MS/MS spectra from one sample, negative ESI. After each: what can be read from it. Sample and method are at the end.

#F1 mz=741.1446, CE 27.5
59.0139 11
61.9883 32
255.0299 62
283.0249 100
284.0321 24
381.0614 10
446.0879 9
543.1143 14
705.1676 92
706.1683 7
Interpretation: Neutral losses: HCl to 705.1676. Low-mass fragments fit 59.0139 C2H3O2-.

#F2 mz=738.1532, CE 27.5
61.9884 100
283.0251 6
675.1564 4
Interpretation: Formula candidates: C31H32NO20- 0.37.

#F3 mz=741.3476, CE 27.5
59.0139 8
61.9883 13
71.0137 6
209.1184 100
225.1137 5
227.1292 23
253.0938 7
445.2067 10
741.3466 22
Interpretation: Low-mass fragments fit 71.0137 C3H3O2-, 59.0139 C2H3O2-.

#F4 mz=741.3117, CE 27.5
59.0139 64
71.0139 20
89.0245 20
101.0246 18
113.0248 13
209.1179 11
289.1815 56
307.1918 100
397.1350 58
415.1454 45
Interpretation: Formula candidates: C39H49O14- 0.67. Assuming C39H49O14-: peaks explained: 415.1454 C15H27O13-, 397.1350 C15H25O12-, 307.1918 C18H27O4-, 289.1815 C18H25O3-, 209.1179 C12H17O3-, 113.0248 C5H5O3-, 101.0246 C4H5O3-, 89.0245 C3H5O3-, 71.0139 C3H3O2-, 59.0139 C2H3O2-.

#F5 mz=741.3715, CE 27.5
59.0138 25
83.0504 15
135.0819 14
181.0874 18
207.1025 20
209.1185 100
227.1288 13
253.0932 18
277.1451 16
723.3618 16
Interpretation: Formula candidates: C37H57O15- 0.78. Top candidate: [M-H]- of C37H58O15. Assuming C37H57O15-: fragment formulas: 723.3618 C37H55O14-, 277.1451 C16H21O4-, 253.0932 C9H17O8-, 227.1288 C12H19O4-, 209.1185 C12H17O3-, 207.1025 C12H15O3-, 181.0874 C10H13O3-, 135.0819 C9H11O-, 83.0504 C5H7O-, 59.0138 C2H3O2-. Neutral losses: H2O to 723.3618.

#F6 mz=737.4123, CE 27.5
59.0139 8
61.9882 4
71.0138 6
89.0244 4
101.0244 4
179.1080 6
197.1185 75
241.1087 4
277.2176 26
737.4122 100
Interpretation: C39H61O13-; most likely C39H62O13 as [M-H]-. No structure assigned.
Peaks:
  737.4122 precursor
  277.2176 C18H29O2-
  241.1087 C12H17O5-
  197.1185 C11H17O3-
  179.1080 C11H15O2-
  101.0244 C4H5O3-
  89.0244 C3H5O3-
  71.0138 C3H3O2-
  59.0139 C2H3O2-

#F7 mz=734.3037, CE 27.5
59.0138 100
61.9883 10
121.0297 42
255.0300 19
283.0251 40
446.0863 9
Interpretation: Formula candidates: C36H48NO15- 0.47. Low-mass fragments fit 59.0138 C2H3O2-.

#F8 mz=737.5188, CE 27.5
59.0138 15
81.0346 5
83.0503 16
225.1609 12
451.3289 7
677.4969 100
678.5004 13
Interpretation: Neutral losses: C2H4O2 to 677.4969. Low-mass fragments fit 83.0503 C5H7O-, 81.0346 C5H5O-, 59.0138 C2H3O2-.

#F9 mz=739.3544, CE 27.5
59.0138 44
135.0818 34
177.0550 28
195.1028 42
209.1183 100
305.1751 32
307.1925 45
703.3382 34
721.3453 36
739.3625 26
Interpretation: Ion formula probably C37H55O15-.
Peaks:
  739.3625 precursor
  721.3453 C37H53O14- (H2O lost)
  307.1925 C18H27O4-
  305.1751 C18H25O4-
  209.1183 C12H17O3-
  195.1028 C11H15O3-
  177.0550 C10H9O3-
  135.0818 C9H11O-
  59.0138 C2H3O2-

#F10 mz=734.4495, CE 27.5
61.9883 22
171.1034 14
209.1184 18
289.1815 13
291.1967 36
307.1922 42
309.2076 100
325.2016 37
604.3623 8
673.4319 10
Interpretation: Formula candidates: C40H64NO11- 0.68. Assuming C40H64NO11-: main product ions: 673.4319 C39H61O9-, 325.2016 C18H29O5-, 309.2076 C18H29O4-, 307.1922 C18H27O4-, 291.1967 C18H27O3-, 289.1815 C18H25O3-, 209.1184 C12H17O3-, 171.1034 C9H15O3-.

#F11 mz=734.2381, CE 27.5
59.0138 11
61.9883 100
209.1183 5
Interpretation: Formula candidates: C37H40N3O11S- 0.16. Low-mass fragments fit 59.0138 C2H3O2-.

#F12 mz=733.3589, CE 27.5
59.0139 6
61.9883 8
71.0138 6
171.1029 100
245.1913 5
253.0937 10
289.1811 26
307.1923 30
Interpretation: Formula candidates: C30H57N2O18- 0.22. Low-mass fragments fit 171.1029 C9H15O3-, 71.0138 C3H3O2-, 59.0139 C2H3O2-.

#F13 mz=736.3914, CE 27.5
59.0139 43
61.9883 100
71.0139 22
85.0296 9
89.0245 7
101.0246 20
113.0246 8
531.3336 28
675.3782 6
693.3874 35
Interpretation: Ion formula probably C38H58NO13-.
Peaks:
  693.3874 C37H57O12- (HNCO lost)
  675.3782 C37H55O11- (CH3NO2 lost)
  531.3336 C31H47O7-
  113.0246 C5H5O3-
  101.0246 C4H5O3-
  89.0245 C3H5O3-
  85.0296 C4H5O2-
  71.0139 C3H3O2-
  59.0139 C2H3O2-

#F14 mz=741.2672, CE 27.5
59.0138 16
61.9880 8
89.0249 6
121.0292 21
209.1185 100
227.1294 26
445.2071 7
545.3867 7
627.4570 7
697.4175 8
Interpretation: Formula candidates: C40H41N2O12- 0.15; C28H45N4O19- 0.15. Low-mass fragments fit 89.0249 C3H5O3-, 59.0138 C2H3O2-.

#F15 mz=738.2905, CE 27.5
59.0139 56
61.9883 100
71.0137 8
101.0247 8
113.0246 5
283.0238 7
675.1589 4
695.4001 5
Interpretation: Low-mass fragments fit 113.0246 C5H5O3-, 101.0247 C4H5O3-, 71.0137 C3H3O2-, 59.0139 C2H3O2-.

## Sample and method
Source given for the study: Aconitum carmichaelii
MS platform: Q Exactive
Data set: Reference metabolome of Aconitum carmichaelii, several tissues, redundant spectra removed
